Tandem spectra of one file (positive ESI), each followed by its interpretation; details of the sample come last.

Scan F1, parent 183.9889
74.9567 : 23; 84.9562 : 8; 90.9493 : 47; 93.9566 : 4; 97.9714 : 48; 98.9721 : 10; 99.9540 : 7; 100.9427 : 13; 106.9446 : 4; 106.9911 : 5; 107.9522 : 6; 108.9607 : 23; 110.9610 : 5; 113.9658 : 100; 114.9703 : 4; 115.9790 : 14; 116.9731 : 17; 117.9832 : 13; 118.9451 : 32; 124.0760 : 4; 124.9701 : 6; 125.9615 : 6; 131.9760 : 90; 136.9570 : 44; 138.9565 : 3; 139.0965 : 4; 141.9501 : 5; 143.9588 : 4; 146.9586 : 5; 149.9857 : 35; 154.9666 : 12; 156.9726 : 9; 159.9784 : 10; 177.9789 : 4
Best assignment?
Reads as inorganic or metal-containing ion. tR 1.6 min.

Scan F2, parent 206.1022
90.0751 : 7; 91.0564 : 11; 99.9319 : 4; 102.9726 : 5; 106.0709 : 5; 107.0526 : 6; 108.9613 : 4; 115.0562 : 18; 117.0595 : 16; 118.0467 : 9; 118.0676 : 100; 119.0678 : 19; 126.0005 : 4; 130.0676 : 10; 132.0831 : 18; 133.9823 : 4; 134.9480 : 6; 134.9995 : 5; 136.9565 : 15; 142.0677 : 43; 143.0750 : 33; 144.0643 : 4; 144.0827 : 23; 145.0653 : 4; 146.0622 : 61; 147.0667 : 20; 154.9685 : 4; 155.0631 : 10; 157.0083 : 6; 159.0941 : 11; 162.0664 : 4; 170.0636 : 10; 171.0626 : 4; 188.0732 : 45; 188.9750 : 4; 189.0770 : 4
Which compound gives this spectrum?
Ion formula probably C8H16NO5+. This spectrum alone may not be enough to confirm it. Some main peaks are unassigned, so the spectrum may be mixed. tR 1.6 min.

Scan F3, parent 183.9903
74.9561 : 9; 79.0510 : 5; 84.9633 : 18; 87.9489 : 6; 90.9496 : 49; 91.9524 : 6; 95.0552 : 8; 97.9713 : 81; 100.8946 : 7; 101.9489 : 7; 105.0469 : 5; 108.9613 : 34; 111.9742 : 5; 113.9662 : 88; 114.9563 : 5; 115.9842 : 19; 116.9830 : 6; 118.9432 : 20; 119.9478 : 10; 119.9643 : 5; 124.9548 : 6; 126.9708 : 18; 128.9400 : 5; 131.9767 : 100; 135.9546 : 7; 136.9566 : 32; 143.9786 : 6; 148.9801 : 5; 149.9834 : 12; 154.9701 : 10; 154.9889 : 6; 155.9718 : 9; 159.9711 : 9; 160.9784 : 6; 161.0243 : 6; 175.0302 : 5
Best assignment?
Reads as inorganic or metal-containing ion. tR 1.6 min.

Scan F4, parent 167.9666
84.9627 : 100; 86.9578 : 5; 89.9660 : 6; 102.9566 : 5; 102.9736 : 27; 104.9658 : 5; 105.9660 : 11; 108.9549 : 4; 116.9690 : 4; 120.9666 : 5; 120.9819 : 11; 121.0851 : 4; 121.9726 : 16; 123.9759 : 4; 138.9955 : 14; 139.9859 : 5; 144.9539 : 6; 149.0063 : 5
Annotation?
Reads as inorganic or metal-containing ion. tR 1.6 min.

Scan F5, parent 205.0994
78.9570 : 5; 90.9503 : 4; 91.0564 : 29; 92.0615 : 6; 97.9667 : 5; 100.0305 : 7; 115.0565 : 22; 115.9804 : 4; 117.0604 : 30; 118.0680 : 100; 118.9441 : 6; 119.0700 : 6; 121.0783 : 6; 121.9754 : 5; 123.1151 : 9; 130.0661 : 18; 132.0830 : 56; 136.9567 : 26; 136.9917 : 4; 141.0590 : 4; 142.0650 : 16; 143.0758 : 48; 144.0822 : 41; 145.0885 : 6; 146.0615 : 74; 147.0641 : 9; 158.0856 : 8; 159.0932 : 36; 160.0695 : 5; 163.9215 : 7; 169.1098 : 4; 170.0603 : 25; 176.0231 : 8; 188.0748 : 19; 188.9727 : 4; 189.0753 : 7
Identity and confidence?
Losses from the precursor: CH2O2 to 159.0932. Small ions: 144.0822 C10H10N+, 130.0661 C9H8N+. Commonly read as 130.0661 (indole methylene), though other structures fit. tR 1.6 min.

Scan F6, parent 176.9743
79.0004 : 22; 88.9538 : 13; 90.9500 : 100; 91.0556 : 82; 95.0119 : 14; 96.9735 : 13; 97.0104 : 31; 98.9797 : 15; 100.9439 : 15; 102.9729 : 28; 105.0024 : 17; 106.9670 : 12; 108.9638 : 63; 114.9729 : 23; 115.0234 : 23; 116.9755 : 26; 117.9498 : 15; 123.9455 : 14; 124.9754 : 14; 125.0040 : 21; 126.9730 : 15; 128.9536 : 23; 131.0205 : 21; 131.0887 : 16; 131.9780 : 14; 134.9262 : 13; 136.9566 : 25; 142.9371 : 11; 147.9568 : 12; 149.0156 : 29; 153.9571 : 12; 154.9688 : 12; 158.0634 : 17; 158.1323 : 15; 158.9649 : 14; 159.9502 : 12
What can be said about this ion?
Losses from the precursor: H2O to 158.9649. tR 1.6 min.

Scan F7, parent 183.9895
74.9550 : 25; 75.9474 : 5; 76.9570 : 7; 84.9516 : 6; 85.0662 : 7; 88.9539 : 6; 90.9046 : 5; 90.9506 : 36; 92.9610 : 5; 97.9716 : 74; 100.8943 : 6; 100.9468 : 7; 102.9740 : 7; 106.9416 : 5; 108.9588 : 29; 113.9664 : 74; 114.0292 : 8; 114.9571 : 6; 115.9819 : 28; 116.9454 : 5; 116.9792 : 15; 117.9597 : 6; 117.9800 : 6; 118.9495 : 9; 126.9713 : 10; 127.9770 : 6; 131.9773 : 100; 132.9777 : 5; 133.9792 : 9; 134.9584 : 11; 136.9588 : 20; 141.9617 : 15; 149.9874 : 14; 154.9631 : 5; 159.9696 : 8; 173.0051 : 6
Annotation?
Reads as inorganic or metal-containing ion. tR 1.6 min.

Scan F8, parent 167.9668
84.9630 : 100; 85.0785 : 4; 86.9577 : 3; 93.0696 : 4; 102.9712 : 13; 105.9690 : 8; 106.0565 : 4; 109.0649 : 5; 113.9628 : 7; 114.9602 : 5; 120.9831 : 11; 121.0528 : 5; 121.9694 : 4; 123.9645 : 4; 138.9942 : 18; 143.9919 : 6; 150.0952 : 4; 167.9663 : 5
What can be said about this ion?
Reads as inorganic or metal-containing ion. tR 1.6 min.

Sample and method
Acquired on: maXis
Run type: pooled QC
Project: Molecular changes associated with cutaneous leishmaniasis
